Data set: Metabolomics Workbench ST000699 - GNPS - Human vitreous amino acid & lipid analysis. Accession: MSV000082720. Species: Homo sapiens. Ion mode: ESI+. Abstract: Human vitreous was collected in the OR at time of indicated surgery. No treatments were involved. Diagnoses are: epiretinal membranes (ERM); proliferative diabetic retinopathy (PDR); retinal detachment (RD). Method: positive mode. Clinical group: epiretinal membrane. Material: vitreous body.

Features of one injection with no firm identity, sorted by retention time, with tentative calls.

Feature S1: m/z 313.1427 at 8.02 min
91.0551 : 79.0 [C7H7+]; 149.0229 : 100.0 [C8H5O3+ (loss of C11H16O)]; 205.0854 : 12.8 [C12H13O3+ (loss of C7H8O)]; 239.0764 : 6.5; 313.1458 : 8.3 [precursor]
Assignment: Likely Benzyl butyl phthalate, CCCCOC(=O)c1ccccc1C(=O)OCc1ccccc1 or a close isomer (C19H20O4, [M+H]+). Likely class: Benzene and substituted derivatives. Estimated probability 0.81.
Candidates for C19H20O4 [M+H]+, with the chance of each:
  0.45 Benzyl butyl phthalate, CCCCOC(=O)c1ccccc1C(=O)OCc1ccccc1
  0.55 something else

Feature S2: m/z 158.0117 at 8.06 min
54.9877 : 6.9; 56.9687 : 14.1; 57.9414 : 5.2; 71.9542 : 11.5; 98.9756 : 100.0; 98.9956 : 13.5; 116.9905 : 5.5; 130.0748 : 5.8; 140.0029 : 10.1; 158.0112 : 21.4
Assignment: Likely inorganic or metal-containing ion. Estimated probability 0.80.

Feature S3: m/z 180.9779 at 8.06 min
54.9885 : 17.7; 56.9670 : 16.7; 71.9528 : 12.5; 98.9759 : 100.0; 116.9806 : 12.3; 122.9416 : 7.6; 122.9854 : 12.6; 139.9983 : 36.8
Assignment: Likely inorganic or metal-containing ion. Estimated probability 0.80.

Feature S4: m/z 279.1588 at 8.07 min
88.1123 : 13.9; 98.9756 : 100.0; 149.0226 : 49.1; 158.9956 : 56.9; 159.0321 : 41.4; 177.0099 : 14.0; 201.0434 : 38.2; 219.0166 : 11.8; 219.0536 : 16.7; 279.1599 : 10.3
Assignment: Probably not a sample metabolite as such: calcium adduct ion, CaC10H27N2O4+. Estimated probability 0.73.

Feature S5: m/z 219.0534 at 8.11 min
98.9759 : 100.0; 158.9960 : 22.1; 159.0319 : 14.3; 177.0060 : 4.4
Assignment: Likely metal adduct ion. Estimated probability 0.60.

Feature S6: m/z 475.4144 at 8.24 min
107.0499 : 54.8 [C7H7O+]; 149.0592 : 92.0 [C9H9O2+]; 163.1132 : 22.4 [C11H15O+]; 167.0697 : 39.6 [C9H11O3+]; 205.1219 : 10.8 [C13H17O2+]; 419.3521 : 100.0 [C27H47O3+ (loss of C4H8)]; 440.3788 : 13.4; 475.4159 : 49.5 [precursor]
Assignment: [M+H]+ of C31H54O3; a weak lead is octadecyl 3-(3-tert-butyl-4-hydroxyphenyl)propanoate, CCCCCCCCCCCCCCCCCCOC(=O)CCc1ccc(O)c(C(C)(C)C)c1 or something close to it. Estimated probability 0.58.
Candidates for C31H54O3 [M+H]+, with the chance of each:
  0.58 octadecyl 3-(3-tert-butyl-4-hydroxyphenyl)propanoate, CCCCCCCCCCCCCCCCCCOC(=O)CCc1ccc(O)c(C(C)(C)C)c1
  0.06 tetradecyl 3-(3,5-ditert-butyl-4-hydroxyphenyl)propanoate, CCCCCCCCCCCCCCOC(=O)CCc1cc(C(C)(C)C)c(O)c(C(C)(C)C)c1
  0.04 octadecan-2-yl 3-(3-tert-butyl-4-hydroxyphenyl)propanoate, CCCCCCCCCCCCCCCCC(C)OC(=O)CCc1ccc(O)c(C(C)(C)C)c1
  0.04 octadecyl 3-(2-tert-butyl-4-hydroxyphenyl)propanoate, CCCCCCCCCCCCCCCCCCOC(=O)CCc1ccc(O)cc1C(C)(C)C
  0.28 something else

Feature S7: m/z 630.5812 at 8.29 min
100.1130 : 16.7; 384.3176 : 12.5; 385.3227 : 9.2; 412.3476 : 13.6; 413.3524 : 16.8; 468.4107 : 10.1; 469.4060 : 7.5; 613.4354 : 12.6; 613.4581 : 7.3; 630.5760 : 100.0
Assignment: Ion formula C39H77NNaO3+; adduct and structure open. Another ion of the same compound would help confirm this.

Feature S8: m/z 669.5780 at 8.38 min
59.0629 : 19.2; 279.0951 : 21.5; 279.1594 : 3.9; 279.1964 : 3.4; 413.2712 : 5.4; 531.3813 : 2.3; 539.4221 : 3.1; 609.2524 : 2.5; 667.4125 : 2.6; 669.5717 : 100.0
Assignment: Ion formula C39H77N2O6+; adduct and structure open. Another ion of the same compound would help confirm this.

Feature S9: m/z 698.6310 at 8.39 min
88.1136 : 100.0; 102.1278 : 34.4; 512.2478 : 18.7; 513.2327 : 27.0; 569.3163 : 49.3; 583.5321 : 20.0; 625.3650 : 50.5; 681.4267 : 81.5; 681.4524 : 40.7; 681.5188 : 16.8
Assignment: Low-mass fragments fit 102.1278 C6H16N+, 88.1136 C5H14N+. No confident formula. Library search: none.

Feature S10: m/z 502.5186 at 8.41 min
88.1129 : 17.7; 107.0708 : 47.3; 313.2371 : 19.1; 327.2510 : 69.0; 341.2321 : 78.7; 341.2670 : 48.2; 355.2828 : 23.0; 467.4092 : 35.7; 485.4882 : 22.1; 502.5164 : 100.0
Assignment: Best ion formula, uncertain: C31H68NO3+.

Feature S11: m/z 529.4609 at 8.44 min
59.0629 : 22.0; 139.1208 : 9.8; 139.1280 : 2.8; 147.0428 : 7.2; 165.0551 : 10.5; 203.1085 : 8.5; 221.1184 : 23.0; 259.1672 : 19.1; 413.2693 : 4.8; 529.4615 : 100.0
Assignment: Ion formula C35H61O3+; adduct and structure open. A better scan would help confirm this.

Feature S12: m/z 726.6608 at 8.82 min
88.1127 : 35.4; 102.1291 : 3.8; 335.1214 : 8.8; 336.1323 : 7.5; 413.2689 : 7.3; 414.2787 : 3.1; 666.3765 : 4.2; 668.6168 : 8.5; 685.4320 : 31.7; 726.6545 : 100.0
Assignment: Best ion formula, uncertain: C44H88NO6+. A better scan would help confirm this.

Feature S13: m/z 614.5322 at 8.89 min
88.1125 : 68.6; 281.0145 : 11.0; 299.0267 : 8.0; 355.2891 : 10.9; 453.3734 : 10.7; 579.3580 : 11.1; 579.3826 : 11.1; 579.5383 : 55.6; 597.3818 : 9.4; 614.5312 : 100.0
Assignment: Low-mass fragments fit 88.1125 C5H14N+. No confident formula. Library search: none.

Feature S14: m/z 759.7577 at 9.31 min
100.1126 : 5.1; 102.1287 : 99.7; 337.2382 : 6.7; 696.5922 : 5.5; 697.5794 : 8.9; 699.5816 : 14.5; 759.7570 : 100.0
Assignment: Low-mass fragments fit 102.1287 C6H16N+, 100.1126 C6H14N+. No confident formula. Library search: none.

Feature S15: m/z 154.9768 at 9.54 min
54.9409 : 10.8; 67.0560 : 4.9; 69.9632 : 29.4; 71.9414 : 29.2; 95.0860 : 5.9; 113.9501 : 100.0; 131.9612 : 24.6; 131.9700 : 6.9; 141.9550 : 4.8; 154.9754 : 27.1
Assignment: Likely inorganic or metal-containing ion. Estimated probability 0.80.

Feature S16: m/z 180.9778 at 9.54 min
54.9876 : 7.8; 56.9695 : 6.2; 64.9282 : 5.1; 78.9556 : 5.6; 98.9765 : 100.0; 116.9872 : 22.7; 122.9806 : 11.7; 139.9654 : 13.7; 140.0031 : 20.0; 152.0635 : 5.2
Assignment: Likely inorganic or metal-containing ion. Estimated probability 0.80.

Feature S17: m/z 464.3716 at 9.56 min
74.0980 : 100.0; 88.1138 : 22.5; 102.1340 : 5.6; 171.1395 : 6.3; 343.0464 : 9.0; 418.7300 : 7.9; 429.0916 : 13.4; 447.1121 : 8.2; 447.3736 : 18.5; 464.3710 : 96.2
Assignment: Best ion formula, uncertain: C28H50NO4+. A better scan would help confirm this. Much of the strong signal is not assigned to this ion.

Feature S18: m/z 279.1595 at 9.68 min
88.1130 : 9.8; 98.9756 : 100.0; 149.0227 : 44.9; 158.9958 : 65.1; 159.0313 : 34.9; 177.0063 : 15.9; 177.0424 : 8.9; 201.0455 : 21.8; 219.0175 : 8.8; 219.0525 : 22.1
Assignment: Probably not a sample metabolite as such: calcium adduct ion, CaC10H27N2O4+. Estimated probability 0.73.

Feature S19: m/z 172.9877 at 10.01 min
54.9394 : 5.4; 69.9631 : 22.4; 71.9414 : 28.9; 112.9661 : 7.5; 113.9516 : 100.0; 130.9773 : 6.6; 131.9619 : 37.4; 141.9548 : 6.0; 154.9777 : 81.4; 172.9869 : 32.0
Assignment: Likely inorganic or metal-containing ion. Estimated probability 0.80.

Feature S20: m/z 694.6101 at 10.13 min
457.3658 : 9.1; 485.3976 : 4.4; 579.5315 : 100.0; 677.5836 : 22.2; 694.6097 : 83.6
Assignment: Neutral losses: NH3 to 677.5836. Formula candidates: C41H80N3O5+ (95% of fragment height). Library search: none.

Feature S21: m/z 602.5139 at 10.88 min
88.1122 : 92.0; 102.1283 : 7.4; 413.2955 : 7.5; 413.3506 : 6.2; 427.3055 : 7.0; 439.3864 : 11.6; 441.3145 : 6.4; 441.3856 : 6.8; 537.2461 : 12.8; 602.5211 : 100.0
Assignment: Low-mass fragments fit 102.1283 C6H16N+, 88.1122 C5H14N+. No confident formula. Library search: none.

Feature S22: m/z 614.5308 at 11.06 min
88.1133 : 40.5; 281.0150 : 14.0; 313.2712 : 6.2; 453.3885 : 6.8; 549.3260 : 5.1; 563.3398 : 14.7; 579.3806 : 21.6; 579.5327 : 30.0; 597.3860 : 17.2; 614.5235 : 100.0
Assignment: Low-mass fragments fit 88.1133 C5H14N+. No confident formula. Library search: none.

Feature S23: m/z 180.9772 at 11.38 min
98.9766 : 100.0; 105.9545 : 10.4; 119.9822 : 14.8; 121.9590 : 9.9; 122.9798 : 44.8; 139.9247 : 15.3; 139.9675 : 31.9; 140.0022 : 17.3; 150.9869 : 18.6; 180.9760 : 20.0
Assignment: Likely inorganic or metal-containing ion. Estimated probability 0.80.

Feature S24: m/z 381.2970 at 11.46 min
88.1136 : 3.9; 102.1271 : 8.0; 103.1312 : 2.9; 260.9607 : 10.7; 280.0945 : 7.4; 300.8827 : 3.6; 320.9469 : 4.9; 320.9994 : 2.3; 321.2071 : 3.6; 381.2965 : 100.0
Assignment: Low-mass fragments fit 102.1271 C6H16N+, 88.1136 C5H14N+. No confident formula. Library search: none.

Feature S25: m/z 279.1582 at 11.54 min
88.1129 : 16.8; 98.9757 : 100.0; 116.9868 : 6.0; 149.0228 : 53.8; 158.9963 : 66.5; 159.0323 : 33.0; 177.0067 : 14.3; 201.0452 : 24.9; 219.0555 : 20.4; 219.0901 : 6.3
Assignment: Probably not a sample metabolite as such: calcium adduct ion, CaC10H27N2O4+. Estimated probability 0.73.

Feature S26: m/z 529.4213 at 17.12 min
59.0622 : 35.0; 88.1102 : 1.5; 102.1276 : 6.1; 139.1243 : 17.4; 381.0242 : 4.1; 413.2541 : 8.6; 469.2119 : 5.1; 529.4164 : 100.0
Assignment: Low-mass fragments fit 139.1243 C8H15N2+, 102.1276 C6H16N+. No confident formula. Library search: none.

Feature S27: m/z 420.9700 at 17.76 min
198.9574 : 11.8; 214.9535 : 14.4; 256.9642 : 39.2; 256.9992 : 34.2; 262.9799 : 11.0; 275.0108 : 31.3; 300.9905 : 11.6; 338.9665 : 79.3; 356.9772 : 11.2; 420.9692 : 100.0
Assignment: Likely inorganic or metal-containing ion. Estimated probability 0.80.

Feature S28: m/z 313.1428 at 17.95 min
57.0717 : 5.3; 91.0550 : 76.1 [C7H7+]; 91.0669 : 9.7; 149.0223 : 100.0 [C8H5O3+ (loss of C11H16O)]; 205.0860 : 37.6 [C12H13O3+ (loss of C7H8O)]; 239.0687 : 6.7 [C15H11O3+ (loss of C4H10O)]; 296.1809 : 4.5; 296.2259 : 6.0; 313.1458 : 48.8 [precursor]
Assignment: Likely Benzyl butyl phthalate, CCCCOC(=O)c1ccccc1C(=O)OCc1ccccc1 or a close isomer (C19H20O4, [M+H]+). Likely class: Benzene and substituted derivatives. Estimated probability 0.80.
Candidates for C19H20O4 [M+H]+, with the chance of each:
  0.44 Benzyl butyl phthalate, CCCCOC(=O)c1ccccc1C(=O)OCc1ccccc1
  0.56 something else

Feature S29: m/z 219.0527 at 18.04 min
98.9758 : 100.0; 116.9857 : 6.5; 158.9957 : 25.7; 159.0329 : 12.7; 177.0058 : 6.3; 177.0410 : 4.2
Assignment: Likely metal adduct ion. Estimated probability 0.60.

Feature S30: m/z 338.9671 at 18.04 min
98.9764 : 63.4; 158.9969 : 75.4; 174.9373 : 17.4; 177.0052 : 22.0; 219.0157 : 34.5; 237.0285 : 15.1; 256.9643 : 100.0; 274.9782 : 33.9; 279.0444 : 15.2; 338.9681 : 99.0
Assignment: Likely inorganic or metal-containing ion. Estimated probability 0.80.
